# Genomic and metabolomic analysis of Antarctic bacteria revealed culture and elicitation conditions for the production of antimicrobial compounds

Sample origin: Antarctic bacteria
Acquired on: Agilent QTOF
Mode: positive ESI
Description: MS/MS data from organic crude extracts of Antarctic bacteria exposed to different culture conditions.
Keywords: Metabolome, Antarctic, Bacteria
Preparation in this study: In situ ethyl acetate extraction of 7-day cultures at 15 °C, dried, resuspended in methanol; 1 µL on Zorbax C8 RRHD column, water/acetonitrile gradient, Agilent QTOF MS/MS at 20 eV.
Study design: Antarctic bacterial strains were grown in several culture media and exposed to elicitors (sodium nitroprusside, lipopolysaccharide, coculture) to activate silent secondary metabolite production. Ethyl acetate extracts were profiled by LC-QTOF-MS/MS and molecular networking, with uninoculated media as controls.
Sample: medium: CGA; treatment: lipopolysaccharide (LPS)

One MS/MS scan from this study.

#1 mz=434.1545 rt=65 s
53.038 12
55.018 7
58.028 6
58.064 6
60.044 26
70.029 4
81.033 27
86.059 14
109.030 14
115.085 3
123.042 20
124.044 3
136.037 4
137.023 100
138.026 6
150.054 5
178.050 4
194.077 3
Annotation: Ranked ion formulas (unconfirmed): C20H24N3O8+, score 0.29. Small ions: 86.059 C4H8NO+, 60.044 C2H6NO+, 58.064 C3H8N+, 58.028 C2H4NO+, 55.018 C3H3O+.
